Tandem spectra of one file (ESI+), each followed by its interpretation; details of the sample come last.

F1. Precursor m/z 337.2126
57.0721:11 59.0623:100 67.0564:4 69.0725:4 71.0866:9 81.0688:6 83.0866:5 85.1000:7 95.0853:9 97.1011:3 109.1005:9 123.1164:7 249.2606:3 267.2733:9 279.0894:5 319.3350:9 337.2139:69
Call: Small ions: 123.1164 C9H15+, 95.0853 C7H11+, 85.1000 C6H13+, 83.0866 C6H11+, 71.0866 C5H11+. Eluted at 288 s.

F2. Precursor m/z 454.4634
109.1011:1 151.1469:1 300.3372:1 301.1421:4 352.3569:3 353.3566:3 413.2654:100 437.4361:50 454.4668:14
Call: Tentative composition C29H60NO2+. Some main peaks are unassigned, so the spectrum may be mixed. Eluted at 288 s.

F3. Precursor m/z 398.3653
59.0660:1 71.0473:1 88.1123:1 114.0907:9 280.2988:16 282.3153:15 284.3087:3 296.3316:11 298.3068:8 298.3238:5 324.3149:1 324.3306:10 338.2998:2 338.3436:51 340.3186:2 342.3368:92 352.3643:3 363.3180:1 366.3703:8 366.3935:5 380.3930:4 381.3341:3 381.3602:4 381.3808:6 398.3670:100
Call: Precursor loses C2H4O2 to 338.3436. Ranked ion formulas (unconfirmed): C24H48NO3+, score 0.84. Top candidate: [M+H]+ of C24H47NO3. If C24H48NO3+: fragment formulas: 342.3368 C21H44NO2+, 338.3436 C22H44NO+, 296.3316 C20H42N+, 282.3153 C19H40N+, 280.2988 C19H38N+, 114.0907 C6H12NO+. Eluted at 291 s.

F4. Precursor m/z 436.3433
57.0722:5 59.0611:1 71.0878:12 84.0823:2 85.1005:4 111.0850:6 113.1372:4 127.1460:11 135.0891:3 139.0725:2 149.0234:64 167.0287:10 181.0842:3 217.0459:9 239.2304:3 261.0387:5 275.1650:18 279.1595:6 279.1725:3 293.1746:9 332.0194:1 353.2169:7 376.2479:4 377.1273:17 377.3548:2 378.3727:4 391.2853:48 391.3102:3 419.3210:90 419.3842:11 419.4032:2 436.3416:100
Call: The ion is C26H46NO4+. A better scan would help confirm this. Eluted at 291 s.

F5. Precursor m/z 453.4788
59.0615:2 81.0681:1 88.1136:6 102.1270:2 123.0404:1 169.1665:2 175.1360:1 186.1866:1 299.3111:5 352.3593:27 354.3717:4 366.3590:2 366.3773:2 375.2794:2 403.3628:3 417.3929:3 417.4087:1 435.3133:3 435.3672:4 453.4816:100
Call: Small ions: 102.1270 C6H16N+, 59.0615 C2H7N2+. Ranked ion formulas (unconfirmed): C29H61N2O+, score 0.14. Eluted at 291 s.

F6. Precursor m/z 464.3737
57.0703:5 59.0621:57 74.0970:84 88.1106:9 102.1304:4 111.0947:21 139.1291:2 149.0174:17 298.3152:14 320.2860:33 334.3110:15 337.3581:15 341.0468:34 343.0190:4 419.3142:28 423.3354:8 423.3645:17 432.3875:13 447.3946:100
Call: Precursor loses C2H7N to 419.3142. Small ions: 74.0970 C4H12N+. Eluted at 291 s.

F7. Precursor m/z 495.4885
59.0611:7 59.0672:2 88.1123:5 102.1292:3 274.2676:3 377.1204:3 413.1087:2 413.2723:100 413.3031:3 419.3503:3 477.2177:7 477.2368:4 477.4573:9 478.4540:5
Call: Tentative composition C31H63N2O2+. This ion alone may not settle the call. Eluted at 291 s.

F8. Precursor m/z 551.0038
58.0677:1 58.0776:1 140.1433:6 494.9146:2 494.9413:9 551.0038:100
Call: Precursor loses C4H8 to 494.9413. Small ions: 140.1433 C9H18N+. Eluted at 292 s.

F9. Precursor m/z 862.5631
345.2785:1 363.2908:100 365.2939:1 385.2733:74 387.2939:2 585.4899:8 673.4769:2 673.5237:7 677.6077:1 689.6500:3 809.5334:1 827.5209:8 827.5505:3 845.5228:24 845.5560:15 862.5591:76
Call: Tentative composition C48H81NO10P+. Eluted at 294 s.
Fragment ions: 363.2908: C23H39O3+; 585.4899: C38H65O4+; 827.5209: C48H76O9P+ (H2O + NH3 lost); 845.5560: C48H80NO9P+•; 862.5591: C48H81NO10P+ (precursor)

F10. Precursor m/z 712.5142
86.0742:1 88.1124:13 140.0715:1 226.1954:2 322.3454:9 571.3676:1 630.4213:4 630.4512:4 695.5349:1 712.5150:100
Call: Small ions: 140.0715 C7H10NO2+, 88.1124 C5H14N+. Eluted at 299 s.

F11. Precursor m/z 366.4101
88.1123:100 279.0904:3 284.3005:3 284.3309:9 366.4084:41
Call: Tentative composition C25H52N+. (p = 0.59). Eluted at 300 s.
Fragment ions: 88.1123: C5H14N+; 284.3309: C19H42N+ (C6H10 lost); 366.4084: C25H52N+ (precursor)

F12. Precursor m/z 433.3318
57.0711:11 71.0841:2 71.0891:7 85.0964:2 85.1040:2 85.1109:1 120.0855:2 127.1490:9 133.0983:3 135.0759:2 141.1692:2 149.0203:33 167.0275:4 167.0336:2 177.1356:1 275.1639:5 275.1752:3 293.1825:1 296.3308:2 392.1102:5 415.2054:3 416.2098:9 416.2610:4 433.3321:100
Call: The ion is C27H45O4+. A better scan would help confirm this. Eluted at 300 s.

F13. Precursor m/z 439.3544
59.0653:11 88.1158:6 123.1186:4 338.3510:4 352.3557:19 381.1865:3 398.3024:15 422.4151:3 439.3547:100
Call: Tentative composition C28H48NaO2+. This ion alone may not settle the call. Eluted at 301 s.

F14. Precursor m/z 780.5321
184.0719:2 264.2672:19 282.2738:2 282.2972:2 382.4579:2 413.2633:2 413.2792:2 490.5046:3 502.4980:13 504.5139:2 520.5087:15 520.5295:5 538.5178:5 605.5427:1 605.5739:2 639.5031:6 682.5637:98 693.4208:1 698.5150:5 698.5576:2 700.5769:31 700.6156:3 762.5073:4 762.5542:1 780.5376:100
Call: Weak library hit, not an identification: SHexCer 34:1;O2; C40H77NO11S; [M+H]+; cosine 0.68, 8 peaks. Eluted at 302 s.

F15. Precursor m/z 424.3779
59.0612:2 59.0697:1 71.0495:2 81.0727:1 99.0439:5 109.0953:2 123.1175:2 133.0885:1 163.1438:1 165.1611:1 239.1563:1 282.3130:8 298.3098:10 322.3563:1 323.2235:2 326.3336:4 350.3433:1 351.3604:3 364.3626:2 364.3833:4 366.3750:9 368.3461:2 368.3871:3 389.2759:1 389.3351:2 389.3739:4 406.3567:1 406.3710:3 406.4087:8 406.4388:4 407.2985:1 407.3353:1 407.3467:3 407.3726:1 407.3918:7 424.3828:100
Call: Small ions: 163.1438 C7H19N2O2+, 123.1175 C9H15+, 59.0612 C2H7N2+. Eluted at 304 s.

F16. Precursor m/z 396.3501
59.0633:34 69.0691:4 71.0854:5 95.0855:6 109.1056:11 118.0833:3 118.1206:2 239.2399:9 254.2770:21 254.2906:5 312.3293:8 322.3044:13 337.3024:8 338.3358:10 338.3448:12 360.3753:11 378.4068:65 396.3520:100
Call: The ion is C24H46NO3+. A better scan would help confirm this. Eluted at 306 s.

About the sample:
Organism or sample type: Mus musculus
Time: 24 weeks of age
Strain: C57BL/6
Treatment: high-fat diet plus streptozotocin
Material: dorsal root ganglia
Project: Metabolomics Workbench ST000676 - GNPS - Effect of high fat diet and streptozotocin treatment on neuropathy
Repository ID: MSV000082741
